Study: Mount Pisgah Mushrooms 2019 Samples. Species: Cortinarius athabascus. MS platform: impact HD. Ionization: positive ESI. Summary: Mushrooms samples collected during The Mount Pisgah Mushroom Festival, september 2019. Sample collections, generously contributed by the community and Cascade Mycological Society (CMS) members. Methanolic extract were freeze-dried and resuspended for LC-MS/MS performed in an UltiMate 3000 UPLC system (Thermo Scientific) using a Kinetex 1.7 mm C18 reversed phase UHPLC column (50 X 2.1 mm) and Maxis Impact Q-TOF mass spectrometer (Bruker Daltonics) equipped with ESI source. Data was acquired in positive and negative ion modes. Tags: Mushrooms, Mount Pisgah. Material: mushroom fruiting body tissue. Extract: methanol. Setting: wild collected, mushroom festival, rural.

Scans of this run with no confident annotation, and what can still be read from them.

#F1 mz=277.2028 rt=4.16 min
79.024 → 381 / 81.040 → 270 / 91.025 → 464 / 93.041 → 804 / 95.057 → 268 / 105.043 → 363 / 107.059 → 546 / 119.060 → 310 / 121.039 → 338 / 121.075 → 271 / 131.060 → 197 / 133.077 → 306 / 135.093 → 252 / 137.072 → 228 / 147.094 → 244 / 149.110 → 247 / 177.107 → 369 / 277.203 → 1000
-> Small ions: 131.060 C8H7N2+, 121.075 C7H9N2+, 119.060 C7H7N2+. No confident formula. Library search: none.

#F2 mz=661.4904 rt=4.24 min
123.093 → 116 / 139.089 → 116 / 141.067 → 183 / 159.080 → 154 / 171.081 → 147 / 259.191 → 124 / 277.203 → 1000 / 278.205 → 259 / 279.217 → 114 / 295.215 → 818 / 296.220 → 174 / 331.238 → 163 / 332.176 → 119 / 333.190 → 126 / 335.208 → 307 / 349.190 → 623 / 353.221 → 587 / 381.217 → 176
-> No confident formula. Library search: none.

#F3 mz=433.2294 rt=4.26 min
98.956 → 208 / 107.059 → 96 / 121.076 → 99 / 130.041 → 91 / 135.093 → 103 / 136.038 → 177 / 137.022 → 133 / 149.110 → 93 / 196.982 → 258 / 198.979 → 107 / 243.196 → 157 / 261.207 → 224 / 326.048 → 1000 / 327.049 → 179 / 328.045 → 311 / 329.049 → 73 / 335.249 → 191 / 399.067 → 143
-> Small ions: 121.076 C7H9N2+. No confident formula. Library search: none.

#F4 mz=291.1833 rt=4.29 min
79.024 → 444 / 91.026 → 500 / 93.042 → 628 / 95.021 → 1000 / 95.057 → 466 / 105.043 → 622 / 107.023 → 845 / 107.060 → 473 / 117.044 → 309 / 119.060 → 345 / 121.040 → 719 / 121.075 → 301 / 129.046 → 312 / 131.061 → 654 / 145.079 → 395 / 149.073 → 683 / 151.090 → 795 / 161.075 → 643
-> Small ions: 131.061 C8H7N2+, 121.075 C7H9N2+, 119.060 C7H7N2+, 107.060 C6H7N2+. No confident formula. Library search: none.

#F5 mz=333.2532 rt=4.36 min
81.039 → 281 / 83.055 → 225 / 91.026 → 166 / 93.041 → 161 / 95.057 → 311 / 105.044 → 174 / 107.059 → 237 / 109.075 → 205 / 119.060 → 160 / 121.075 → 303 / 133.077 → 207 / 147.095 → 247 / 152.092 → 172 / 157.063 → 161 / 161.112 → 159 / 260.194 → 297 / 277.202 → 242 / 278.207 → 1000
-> Small ions: 121.075 C7H9N2+, 119.060 C7H7N2+. No confident formula. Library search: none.

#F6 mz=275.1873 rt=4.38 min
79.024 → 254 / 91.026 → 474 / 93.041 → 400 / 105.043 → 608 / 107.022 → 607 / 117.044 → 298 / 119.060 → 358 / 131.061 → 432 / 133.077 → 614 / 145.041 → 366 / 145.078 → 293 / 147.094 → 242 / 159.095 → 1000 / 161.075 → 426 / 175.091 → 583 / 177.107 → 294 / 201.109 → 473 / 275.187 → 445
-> Small ions: 119.060 C7H7N2+, 117.044 C7H5N2+. No confident formula. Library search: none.

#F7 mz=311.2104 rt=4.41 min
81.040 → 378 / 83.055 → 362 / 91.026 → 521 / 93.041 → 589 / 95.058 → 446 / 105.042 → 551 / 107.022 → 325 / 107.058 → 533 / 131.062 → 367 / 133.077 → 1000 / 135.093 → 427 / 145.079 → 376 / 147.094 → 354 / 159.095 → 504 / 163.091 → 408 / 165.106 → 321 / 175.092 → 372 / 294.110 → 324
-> No confident formula. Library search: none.

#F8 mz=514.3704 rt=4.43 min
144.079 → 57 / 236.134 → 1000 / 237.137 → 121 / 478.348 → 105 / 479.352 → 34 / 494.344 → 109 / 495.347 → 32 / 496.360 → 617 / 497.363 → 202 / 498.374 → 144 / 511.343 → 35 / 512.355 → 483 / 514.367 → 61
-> Mass differences fit H2O to 496.360, 2 H2O to 478.348. No confident formula. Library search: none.

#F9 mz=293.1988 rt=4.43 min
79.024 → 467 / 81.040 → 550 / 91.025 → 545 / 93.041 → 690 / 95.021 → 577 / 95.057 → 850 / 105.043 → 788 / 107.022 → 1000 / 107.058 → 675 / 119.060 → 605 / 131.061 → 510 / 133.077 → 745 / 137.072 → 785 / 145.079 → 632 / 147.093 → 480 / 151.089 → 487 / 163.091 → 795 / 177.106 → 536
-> Small ions: 119.060 C7H7N2+. No confident formula. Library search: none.

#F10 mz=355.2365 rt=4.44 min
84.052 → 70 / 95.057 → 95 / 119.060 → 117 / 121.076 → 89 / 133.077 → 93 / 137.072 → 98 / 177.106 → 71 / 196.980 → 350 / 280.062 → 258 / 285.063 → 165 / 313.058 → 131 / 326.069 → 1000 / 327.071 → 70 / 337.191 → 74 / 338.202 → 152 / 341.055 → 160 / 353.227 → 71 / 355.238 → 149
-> Small ions: 121.076 C7H9N2+, 119.060 C7H7N2+. No confident formula. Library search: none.

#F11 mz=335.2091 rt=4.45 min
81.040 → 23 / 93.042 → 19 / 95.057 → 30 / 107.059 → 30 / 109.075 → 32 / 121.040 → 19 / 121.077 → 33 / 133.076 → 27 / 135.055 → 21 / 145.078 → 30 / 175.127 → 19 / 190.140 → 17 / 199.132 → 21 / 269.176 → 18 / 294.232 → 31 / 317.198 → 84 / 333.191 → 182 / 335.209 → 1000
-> Mass differences fit H2O to 317.198. Small ions: 133.076 C8H9N2+. Formula candidates: C17H27N4O3+ (50% of fragment height). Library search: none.

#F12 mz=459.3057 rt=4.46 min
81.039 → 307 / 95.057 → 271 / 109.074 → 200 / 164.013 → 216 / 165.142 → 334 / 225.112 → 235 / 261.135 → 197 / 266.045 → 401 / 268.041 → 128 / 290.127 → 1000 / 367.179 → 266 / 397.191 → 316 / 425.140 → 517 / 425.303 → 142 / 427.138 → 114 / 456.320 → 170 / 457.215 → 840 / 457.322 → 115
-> No confident formula. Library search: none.

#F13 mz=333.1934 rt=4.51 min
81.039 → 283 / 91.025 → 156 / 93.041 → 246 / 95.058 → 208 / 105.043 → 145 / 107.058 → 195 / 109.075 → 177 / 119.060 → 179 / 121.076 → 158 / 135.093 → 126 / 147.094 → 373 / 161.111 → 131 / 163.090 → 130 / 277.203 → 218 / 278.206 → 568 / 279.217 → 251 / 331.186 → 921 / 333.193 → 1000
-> Small ions: 121.076 C7H9N2+, 119.060 C7H7N2+. No confident formula. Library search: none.

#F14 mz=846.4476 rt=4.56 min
119.060 → 1000 / 120.064 → 113 / 129.030 → 49 / 135.057 → 390 / 136.060 → 41 / 147.042 → 58 / 184.054 → 71 / 281.126 → 264 = C14H19NO5+• / 282.131 → 45 / 415.206 → 757 = C31H27O+ / 416.209 → 195 / 417.212 → 42 / 437.188 → 832 = C33H25O+ / 438.192 → 114
-> Ion formula probably C48H64NO12+. This ion alone may not settle the call. (p = 0.72)

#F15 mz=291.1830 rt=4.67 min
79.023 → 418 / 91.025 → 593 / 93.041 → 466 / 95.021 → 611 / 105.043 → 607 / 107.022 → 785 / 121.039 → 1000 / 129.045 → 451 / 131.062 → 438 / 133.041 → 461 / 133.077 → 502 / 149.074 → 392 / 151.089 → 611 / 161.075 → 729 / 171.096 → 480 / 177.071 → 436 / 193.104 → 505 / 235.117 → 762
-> Small ions: 129.045 C8H5N2+. No confident formula. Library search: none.

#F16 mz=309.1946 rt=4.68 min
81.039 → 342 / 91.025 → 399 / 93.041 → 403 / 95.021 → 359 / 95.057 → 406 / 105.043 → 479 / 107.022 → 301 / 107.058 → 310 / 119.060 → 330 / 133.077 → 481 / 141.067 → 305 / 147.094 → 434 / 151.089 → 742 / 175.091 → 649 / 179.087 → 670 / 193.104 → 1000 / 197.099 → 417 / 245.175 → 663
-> Small ions: 119.060 C7H7N2+. No confident formula. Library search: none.

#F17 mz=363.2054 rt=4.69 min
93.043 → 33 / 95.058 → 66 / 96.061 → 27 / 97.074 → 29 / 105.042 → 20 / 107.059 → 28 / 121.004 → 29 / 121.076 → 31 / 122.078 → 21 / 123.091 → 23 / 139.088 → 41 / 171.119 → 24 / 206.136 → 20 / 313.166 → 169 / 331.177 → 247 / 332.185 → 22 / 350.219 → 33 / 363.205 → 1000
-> Mass differences fit CH4O to 331.177. Small ions: 123.091 C7H11N2+, 121.076 C7H9N2+. No confident formula. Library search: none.

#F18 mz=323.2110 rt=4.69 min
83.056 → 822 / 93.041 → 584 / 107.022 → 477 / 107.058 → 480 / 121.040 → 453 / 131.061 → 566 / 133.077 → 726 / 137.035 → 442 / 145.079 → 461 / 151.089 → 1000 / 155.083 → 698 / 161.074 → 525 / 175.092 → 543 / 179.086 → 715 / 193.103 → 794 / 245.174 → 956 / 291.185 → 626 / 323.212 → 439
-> Mass differences fit CH4O to 291.185. No confident formula. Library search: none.

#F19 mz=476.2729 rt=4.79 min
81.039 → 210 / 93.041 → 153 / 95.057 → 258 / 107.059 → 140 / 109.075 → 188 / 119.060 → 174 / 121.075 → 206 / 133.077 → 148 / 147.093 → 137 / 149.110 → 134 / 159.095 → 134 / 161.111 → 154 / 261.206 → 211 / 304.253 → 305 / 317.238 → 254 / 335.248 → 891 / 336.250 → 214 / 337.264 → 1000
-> Small ions: 121.075 C7H9N2+, 119.060 C7H7N2+. No confident formula. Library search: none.

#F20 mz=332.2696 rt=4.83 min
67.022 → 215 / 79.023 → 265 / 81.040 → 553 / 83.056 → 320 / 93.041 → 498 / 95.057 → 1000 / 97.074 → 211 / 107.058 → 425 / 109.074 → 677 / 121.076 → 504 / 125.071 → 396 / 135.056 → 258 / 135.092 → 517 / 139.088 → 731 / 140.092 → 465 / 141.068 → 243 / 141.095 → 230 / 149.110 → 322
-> Small ions: 121.076 C7H9N2+. No confident formula. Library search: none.

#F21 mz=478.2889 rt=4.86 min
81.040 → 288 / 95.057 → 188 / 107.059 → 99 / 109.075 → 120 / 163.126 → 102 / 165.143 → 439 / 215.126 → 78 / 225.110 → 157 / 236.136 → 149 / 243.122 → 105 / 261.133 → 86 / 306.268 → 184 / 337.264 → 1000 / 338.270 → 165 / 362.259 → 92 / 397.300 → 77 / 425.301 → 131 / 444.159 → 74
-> Small ions: 109.075 C6H9N2+. No confident formula. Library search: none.

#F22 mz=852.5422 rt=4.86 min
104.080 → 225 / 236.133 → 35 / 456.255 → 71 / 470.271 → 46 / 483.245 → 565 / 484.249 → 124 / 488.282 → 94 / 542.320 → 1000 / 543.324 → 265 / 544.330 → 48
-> Ion formula probably C44H80NNaO11P+.

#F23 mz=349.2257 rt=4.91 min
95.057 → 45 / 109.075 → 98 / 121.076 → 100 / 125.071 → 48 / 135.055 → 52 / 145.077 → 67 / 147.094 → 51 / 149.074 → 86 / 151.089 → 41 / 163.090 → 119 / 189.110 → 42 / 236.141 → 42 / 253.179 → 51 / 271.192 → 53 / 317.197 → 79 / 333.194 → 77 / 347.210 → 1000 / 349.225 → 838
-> Small ions: 121.076 C7H9N2+, 109.075 C6H9N2+. No confident formula. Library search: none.

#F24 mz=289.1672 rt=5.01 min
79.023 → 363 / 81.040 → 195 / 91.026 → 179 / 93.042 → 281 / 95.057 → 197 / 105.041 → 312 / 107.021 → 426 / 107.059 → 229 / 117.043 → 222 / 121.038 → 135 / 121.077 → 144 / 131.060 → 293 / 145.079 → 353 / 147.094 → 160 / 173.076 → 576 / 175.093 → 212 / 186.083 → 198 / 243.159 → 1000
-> Small ions: 131.060 C8H7N2+. No confident formula. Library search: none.

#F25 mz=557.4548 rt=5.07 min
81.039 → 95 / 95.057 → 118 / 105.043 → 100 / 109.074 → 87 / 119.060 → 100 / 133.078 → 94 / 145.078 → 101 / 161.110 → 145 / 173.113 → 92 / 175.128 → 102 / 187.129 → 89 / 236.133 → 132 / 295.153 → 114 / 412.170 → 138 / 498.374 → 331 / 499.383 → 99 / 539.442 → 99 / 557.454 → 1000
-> Mass differences fit H2O to 539.442. Small ions: 119.060 C7H7N2+. No confident formula. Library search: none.
